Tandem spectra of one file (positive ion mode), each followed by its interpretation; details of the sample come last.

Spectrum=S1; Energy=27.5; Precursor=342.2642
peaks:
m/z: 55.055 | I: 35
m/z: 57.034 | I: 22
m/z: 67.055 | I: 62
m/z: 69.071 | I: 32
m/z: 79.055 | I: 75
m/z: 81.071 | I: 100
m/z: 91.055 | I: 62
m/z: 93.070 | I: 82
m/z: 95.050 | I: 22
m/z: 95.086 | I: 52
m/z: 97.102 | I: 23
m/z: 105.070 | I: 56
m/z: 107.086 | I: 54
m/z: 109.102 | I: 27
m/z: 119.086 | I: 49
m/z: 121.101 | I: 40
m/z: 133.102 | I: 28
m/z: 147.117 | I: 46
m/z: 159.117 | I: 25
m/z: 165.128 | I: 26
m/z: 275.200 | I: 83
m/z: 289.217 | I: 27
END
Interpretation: Ion C19H36NO4+, likely [M+NH4]+ of C19H32O4; structure open. Confidence 0.88.
Fragment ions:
289.217 = C19H29O2+ (2 H2O + NH3 lost)
275.200 = C18H27O2+ (CH9NO2 lost)
165.128 = C11H17O+
159.117 = C12H15+
147.117 = C11H15+
133.102 = C10H13+
121.101 = C9H13+
119.086 = C9H11+
109.102 = C8H13+
107.086 = C8H11+
105.070 = C8H9+
97.102 = C7H13+
95.086 = C7H11+
95.050 = C6H7O+
93.070 = C7H9+
91.055 = C7H7+
81.071 = C6H9+
79.055 = C6H7+
69.071 = C5H9+
67.055 = C5H7+
57.034 = C3H5O+
55.055 = C4H7+

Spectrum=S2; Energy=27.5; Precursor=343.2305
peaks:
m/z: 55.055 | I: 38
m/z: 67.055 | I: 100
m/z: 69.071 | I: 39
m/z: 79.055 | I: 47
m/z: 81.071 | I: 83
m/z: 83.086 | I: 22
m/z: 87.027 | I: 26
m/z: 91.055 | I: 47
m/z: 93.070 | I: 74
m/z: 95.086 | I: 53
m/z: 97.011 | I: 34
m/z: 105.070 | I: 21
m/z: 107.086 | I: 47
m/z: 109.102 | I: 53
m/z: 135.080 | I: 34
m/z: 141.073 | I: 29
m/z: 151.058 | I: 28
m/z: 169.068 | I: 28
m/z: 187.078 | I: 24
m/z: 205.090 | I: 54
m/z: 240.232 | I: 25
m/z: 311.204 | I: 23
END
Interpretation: Precursor loses CH4O to 311.204. Small ions: 135.080 C9H11O+, 109.102 C8H13+, 107.086 C8H11+, 105.070 C8H9+, 95.086 C7H11+, 93.070 C7H9+, 91.055 C7H7+, 83.086 C6H11+. Possible markers: 91.055 (benzyl or tropylium). No confident formula. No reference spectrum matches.

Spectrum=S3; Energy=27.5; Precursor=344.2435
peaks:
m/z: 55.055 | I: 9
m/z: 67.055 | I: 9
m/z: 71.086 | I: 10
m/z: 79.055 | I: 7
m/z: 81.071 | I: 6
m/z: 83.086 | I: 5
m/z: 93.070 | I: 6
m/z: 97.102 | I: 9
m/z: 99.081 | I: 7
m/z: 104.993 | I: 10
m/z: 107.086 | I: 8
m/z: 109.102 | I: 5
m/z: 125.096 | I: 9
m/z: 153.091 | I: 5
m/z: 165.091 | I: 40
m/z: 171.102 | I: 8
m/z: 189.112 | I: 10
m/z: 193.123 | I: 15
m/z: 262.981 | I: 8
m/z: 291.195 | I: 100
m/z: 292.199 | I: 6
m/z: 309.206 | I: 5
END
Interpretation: Ion formula probably C18H34NO5+. Confidence 0.66.
Fragment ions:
309.206 = C18H29O4+ (H2O + NH3 lost)
291.195 = C18H27O3+ (2 H2O + NH3 lost)
189.112 = C9H17O4+
171.102 = C9H15O3+
165.091 = C10H13O2+
153.091 = C9H13O2+
125.096 = C8H13O+
109.102 = C8H13+
107.086 = C8H11+
99.081 = C6H11O+
97.102 = C7H13+
93.070 = C7H9+
83.086 = C6H11+
81.071 = C6H9+
79.055 = C6H7+
71.086 = C5H11+
67.055 = C5H7+
55.055 = C4H7+

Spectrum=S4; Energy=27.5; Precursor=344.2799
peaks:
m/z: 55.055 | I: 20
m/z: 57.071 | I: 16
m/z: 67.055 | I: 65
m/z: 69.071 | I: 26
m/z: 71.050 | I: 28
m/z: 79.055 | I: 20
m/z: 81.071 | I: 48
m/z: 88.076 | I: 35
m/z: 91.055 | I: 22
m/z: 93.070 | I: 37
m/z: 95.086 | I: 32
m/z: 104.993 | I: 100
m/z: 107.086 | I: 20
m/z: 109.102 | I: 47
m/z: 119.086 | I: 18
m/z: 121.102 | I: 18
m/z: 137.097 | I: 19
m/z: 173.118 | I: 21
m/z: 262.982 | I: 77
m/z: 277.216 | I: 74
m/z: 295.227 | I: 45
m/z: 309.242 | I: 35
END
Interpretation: Ion formula probably C19H38NO4+. Confidence 0.87.
Fragment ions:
309.242 = C19H33O3+ (H2O + NH3 lost)
295.227 = C18H31O3+ (CH7NO lost)
277.216 = C18H29O2+ (CH9NO2 lost)
173.118 = C9H17O3+
137.097 = C9H13O+
121.102 = C9H13+
119.086 = C9H11+
109.102 = C8H13+
107.086 = C8H11+
95.086 = C7H11+
93.070 = C7H9+
91.055 = C7H7+
88.076 = C4H10NO+
81.071 = C6H9+
79.055 = C6H7+
71.050 = C4H7O+
69.071 = C5H9+
67.055 = C5H7+
57.071 = C4H9+
55.055 = C4H7+

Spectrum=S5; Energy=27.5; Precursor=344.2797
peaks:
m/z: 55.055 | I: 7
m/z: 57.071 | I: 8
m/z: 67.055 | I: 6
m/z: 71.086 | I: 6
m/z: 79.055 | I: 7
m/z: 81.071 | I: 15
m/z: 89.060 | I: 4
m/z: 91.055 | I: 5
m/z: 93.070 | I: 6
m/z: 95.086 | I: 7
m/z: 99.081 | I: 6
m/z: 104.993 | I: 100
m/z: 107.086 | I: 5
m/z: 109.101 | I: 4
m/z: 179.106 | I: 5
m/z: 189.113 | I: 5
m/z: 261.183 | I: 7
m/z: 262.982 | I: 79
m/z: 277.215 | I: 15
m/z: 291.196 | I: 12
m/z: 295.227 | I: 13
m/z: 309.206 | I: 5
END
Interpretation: Ion formula probably C19H38NO4+. Much of the strong signal is not assigned to this ion.

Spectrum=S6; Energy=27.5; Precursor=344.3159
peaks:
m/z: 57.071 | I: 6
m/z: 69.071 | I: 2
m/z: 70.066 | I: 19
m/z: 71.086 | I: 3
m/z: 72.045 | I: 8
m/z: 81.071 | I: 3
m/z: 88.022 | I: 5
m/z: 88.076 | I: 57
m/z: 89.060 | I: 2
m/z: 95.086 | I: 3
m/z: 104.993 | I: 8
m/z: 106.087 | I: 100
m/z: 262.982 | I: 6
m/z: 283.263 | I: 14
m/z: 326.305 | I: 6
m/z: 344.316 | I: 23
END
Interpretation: Likely N,N-bis(2-hydroxyethyl)hexadecanamide, CCCCCCCCCCCCCCCC(=O)N(CCO)CCO or a close isomer (C20H41NO3, [M+H]+). Likely class: Fatty Acyls. Confidence 0.75.
Fragment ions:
344.316 = C20H42NO3+ (precursor)
326.305 = C20H40NO2+ (H2O lost)
283.263 = C18H35O2+ (C2H7NO lost)
106.087 = C4H12NO2+
88.076 = C4H10NO+
72.045 = C3H6NO+
70.066 = C4H8N+
57.071 = C4H9+
Possible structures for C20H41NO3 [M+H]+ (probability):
N,N-bis(2-hydroxyethyl)hexadecanamide, CCCCCCCCCCCCCCCC(=O)N(CCO)CCO, p=0.75
other, p=0.25

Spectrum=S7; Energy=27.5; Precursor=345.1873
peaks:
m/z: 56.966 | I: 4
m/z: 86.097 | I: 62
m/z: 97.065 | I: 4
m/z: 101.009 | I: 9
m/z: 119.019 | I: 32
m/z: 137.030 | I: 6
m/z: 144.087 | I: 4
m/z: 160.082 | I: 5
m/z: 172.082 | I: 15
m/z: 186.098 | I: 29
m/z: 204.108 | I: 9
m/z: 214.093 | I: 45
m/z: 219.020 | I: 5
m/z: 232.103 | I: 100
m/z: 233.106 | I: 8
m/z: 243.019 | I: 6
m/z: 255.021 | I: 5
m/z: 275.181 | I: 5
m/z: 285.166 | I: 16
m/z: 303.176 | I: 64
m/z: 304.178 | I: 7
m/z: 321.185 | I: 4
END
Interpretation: Precursor loses C2H2O to 303.176, C2H4O2 to 285.166. Small ions: 86.097 C5H12N+. Possible markers: 86.097 (leucine or isoleucine immonium). No confident formula. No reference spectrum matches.

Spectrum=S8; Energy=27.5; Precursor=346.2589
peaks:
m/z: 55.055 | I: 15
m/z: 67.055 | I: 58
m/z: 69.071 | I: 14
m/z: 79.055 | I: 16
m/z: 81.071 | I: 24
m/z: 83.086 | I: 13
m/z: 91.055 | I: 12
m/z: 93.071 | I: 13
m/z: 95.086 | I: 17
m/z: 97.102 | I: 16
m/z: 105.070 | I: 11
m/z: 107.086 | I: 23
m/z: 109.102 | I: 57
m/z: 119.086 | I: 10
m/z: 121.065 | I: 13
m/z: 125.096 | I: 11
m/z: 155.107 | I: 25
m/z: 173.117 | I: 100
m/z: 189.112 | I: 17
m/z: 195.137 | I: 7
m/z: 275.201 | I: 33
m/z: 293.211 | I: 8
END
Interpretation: Ion C18H36NO5+, likely [M+NH4]+ of C18H32O5; structure open. Likely class: Fatty Acyls. Confidence 0.85.
Fragment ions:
293.211 = C18H29O3+ (2 H2O + NH3 lost)
275.201 = C18H27O2+ (H9NO3 lost)
189.112 = C9H17O4+
173.117 = C9H17O3+
155.107 = C9H15O2+
125.096 = C8H13O+
121.065 = C8H9O+
119.086 = C9H11+
109.102 = C8H13+
107.086 = C8H11+
105.070 = C8H9+
97.102 = C7H13+
95.086 = C7H11+
93.071 = C7H9+
91.055 = C7H7+
83.086 = C6H11+
81.071 = C6H9+
79.055 = C6H7+
69.071 = C5H9+
67.055 = C5H7+
55.055 = C4H7+

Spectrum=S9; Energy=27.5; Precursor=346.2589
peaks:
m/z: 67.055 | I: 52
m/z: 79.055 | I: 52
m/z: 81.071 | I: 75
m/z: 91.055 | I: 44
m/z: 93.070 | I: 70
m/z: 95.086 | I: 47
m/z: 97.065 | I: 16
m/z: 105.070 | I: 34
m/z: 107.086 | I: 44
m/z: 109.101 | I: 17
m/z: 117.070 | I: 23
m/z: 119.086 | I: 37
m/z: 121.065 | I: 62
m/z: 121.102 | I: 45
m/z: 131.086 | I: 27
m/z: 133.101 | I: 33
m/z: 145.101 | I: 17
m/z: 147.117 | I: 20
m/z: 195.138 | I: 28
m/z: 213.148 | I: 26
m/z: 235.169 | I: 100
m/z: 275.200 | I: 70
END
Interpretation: Tentatively the lipid FA 18:2;O3 (C18H32O5, [M+NH4]+). Confidence 0.52.
Fragment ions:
275.200 = C18H27O2+ (H9NO3 lost)
235.169 = C15H23O2+
213.148 = C12H21O3+
147.117 = C11H15+
145.101 = C11H13+
133.101 = C10H13+
131.086 = C10H11+
121.102 = C9H13+
121.065 = C8H9O+
119.086 = C9H11+
117.070 = C9H9+
109.101 = C8H13+
107.086 = C8H11+
105.070 = C8H9+
97.065 = C6H9O+
95.086 = C7H11+
93.070 = C7H9+
91.055 = C7H7+
81.071 = C6H9+
79.055 = C6H7+
67.055 = C5H7+

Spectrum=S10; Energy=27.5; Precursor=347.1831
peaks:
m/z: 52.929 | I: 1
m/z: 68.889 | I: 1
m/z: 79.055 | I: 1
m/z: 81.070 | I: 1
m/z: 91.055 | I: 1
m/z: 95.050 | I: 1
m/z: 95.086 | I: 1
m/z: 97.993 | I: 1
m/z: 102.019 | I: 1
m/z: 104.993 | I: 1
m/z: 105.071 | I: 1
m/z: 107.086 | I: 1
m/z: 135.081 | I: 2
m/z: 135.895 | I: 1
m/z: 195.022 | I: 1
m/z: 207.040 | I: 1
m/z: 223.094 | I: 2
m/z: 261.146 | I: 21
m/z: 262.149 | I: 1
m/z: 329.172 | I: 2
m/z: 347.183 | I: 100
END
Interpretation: Ion C18H28NaO5+, likely [M+Na]+ of C18H28O5; structure open. Confidence 0.80.
Fragment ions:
347.183 = C18H28NaO5+ (precursor)
329.172 = C18H26NaO4+ (H2O lost)
261.146 = C14H22NaO3+ (C4H6O2 lost)
223.094 = C10H16NaO4+
135.081 = C9H11O+
107.086 = C8H11+
95.086 = C7H11+
81.070 = C6H9+
79.055 = C6H7+

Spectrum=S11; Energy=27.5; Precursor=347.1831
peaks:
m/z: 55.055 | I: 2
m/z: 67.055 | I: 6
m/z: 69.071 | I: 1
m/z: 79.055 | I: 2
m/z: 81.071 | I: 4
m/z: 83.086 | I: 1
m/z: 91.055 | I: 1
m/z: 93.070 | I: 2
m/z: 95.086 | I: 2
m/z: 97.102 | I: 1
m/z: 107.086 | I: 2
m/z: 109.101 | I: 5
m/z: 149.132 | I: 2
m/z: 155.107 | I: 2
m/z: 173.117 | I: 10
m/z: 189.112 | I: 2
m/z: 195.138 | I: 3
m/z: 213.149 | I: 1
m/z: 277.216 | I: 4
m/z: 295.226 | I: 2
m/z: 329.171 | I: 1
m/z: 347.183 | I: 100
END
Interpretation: Ion formula probably C18H28NaO5+. Confidence 0.59.
Fragment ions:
347.183 = C18H28NaO5+ (precursor)
213.149 = C12H21O3+
195.138 = C12H19O2+
189.112 = C9H17O4+
173.117 = C9H17O3+
155.107 = C9H15O2+
149.132 = C11H17+
109.101 = C8H13+
107.086 = C8H11+
97.102 = C7H13+
95.086 = C7H11+
93.070 = C7H9+
91.055 = C7H7+
83.086 = C6H11+
81.071 = C6H9+
79.055 = C6H7+
69.071 = C5H9+
67.055 = C5H7+
55.055 = C4H7+

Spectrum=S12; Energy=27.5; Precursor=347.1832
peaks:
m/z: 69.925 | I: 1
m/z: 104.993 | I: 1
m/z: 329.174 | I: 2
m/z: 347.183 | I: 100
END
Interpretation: Ion formula probably C18H28NaO5+. Confidence 0.83.
Fragment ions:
347.183 = C18H28NaO5+ (precursor)
329.174 = C18H26NaO4+ (H2O lost)
Possible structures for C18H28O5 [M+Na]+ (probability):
CCC1C(=O)CC(O)C1C=CC(O)CC=CCCCCC(=O)O, p=0.28
CCC1C(O)CC(=O)C1C=CC(O)CC=CCCCCC(=O)O, p=0.08
CCC=CCC1C(O)CC(=O)C1C=CC(O)CCCCC(=O)O, p=0.04
other, p=0.60

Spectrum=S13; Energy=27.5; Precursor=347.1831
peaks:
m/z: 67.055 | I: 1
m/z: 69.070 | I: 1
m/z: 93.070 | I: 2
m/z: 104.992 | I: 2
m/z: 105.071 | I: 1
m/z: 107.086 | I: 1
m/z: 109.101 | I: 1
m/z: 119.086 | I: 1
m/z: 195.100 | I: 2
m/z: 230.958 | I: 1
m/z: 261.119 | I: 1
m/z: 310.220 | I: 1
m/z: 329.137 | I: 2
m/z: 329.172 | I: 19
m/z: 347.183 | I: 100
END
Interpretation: Ion formula probably C18H28NaO5+. Confidence 0.80.
Fragment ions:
347.183 = C18H28NaO5+ (precursor)
329.172 = C18H26NaO4+ (H2O lost)
195.100 = C9H16NaO3+
119.086 = C9H11+
109.101 = C8H13+
107.086 = C8H11+
105.071 = C8H9+
93.070 = C7H9+
69.070 = C5H9+
67.055 = C5H7+

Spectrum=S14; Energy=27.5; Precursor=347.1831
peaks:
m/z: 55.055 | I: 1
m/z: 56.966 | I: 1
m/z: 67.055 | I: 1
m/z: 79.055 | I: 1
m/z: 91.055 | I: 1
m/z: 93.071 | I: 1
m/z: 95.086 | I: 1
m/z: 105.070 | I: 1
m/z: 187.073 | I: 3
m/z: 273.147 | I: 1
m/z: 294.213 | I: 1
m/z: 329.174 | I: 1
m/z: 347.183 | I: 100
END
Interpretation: Ion formula probably C18H28NaO5+. Confidence 0.84.
Fragment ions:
347.183 = C18H28NaO5+ (precursor)
273.147 = C15H22NaO3+ (C3H6O2 lost)
187.073 = C10H12NaO2+
105.070 = C8H9+
95.086 = C7H11+
91.055 = C7H7+
79.055 = C6H7+
67.055 = C5H7+
55.055 = C4H7+

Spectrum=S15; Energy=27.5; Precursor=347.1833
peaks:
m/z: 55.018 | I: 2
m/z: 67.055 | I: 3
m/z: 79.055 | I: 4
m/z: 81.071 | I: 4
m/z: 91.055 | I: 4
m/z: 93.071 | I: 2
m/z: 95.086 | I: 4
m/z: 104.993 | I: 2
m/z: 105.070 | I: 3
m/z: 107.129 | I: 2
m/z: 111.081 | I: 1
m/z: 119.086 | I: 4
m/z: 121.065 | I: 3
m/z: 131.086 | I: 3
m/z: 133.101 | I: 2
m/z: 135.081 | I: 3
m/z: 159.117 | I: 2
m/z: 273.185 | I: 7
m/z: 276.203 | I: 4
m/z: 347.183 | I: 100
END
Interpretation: Small ions: 159.117 C12H15+, 135.081 C9H11O+, 133.101 C10H13+, 131.086 C10H11+, 121.065 C8H9O+, 119.086 C9H11+, 111.081 C7H11O+, 105.070 C8H9+, 95.086 C7H11+, 81.071 C6H9+. No confident formula. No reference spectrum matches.

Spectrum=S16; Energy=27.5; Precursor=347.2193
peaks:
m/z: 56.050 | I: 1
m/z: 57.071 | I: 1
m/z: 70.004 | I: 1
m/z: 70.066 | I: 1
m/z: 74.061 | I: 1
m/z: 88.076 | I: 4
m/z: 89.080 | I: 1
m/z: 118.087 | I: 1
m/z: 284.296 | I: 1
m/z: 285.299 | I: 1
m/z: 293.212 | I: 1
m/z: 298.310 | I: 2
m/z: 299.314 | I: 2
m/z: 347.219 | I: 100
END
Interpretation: Small ions: 118.087 C5H12NO2+, 88.076 C4H10NO+, 70.066 C4H8N+. No confident formula. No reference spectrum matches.

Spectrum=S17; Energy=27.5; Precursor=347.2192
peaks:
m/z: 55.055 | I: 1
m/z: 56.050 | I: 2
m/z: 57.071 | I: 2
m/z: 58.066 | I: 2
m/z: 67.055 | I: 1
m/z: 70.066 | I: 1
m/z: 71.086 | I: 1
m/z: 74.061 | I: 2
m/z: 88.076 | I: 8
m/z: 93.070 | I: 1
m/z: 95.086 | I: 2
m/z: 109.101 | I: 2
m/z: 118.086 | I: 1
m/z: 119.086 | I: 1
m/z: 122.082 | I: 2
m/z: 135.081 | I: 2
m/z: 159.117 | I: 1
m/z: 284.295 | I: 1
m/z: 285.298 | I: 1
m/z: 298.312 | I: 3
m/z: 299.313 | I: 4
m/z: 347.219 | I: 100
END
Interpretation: Small ions: 135.081 C9H11O+, 119.086 C9H11+, 118.086 C5H12NO2+, 109.101 C8H13+, 95.086 C7H11+, 93.070 C7H9+, 70.066 C4H8N+. No confident formula. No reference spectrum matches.

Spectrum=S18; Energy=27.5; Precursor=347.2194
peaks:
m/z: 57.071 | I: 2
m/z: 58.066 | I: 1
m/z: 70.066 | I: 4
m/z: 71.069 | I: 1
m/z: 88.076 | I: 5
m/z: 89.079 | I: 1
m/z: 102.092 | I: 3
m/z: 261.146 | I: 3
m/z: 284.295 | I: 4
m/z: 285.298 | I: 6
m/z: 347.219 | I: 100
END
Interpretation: Small ions: 102.092 C5H12NO+, 88.076 C4H10NO+. No confident formula. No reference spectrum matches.

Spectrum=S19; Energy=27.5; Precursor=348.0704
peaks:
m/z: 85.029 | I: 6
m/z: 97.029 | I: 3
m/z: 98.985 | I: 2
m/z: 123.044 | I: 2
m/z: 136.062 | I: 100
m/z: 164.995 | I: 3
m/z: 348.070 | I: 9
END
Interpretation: [M+H]+ of C10H14N5O7P, probably adenosine 5'-monophosphate, Nc1ncnc2c1ncn2C1OC(COP(=O)(O)O)C(O)C1O. Likely class: Purine nucleotides. Confidence 0.78.
Fragment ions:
348.070 = C10H15N5O7P+ (precursor)
136.062 = C5H6N5+ protonated adenine
85.029 = C4H5O2+
Possible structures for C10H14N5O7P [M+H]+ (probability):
adenosine 5'-monophosphate, Nc1ncnc2c1ncn2C1OC(COP(=O)(O)O)C(O)C1O, p=0.78
2'-Adenylic acid, Nc1ncnc2c1ncn2C1OC(CO)C(O)C1OP(=O)(O)O, p=0.05
3'-AMP, Nc1ncnc2c1ncn2C1OC(CO)C(OP(=O)(O)O)C1O, p=0.04
7-(5-O-phosphono-ribofuranosyl)-7H-purin-2-amine, N=c1nc2ncn(C3OC(COP(=O)(O)O)C(O)C3O)c2c[nH]1, p=0.03
other, p=0.10

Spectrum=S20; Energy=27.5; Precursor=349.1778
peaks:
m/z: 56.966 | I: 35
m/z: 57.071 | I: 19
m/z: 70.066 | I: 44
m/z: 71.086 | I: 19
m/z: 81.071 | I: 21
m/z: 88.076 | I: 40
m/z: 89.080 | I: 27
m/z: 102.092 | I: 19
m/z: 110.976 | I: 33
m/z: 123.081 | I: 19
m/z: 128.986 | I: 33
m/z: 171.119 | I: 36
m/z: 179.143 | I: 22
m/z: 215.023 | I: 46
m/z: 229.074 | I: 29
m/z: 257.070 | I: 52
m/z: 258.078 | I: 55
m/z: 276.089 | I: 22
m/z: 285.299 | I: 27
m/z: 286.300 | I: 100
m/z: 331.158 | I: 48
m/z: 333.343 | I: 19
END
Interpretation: Small ions: 123.081 C8H11O+. No confident formula. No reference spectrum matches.

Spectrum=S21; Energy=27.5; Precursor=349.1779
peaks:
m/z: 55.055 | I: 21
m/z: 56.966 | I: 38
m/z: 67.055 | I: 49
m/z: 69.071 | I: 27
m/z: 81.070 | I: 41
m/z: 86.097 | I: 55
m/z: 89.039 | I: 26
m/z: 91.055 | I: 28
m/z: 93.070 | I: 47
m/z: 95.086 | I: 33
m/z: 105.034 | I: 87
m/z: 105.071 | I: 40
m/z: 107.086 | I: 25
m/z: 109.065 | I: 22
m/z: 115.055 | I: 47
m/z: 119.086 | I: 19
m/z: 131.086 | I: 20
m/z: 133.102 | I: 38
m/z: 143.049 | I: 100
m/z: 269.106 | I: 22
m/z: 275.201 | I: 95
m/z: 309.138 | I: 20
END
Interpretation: Small ions: 133.102 C10H13+, 131.086 C10H11+, 119.086 C9H11+, 115.055 C9H7+, 109.065 C7H9O+, 107.086 C8H11+, 105.071 C8H9+, 95.086 C7H11+, 93.070 C7H9+, 91.055 C7H7+, 89.039 C7H5+, 86.097 C5H12N+, 81.070 C6H9+. Possible markers: 91.055 (benzyl or tropylium), 86.097 (leucine or isoleucine immonium). No confident formula. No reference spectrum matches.

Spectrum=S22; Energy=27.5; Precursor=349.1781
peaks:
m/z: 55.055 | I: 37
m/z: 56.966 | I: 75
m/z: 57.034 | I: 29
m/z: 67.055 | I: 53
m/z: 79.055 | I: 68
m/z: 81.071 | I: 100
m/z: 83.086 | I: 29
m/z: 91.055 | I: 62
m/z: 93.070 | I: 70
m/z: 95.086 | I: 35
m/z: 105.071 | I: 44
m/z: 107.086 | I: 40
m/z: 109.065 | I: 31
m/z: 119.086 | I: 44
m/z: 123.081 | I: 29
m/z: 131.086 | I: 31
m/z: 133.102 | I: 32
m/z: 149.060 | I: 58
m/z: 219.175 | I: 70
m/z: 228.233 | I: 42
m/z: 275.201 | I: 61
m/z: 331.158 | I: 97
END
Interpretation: Small ions: 133.102 C10H13+, 131.086 C10H11+, 123.081 C8H11O+, 119.086 C9H11+, 109.065 C7H9O+, 107.086 C8H11+, 95.086 C7H11+, 93.070 C7H9+. No confident formula. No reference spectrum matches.

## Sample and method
Source given for the study: Sagittaria trifolia
Acquired on: Q Exactive
Data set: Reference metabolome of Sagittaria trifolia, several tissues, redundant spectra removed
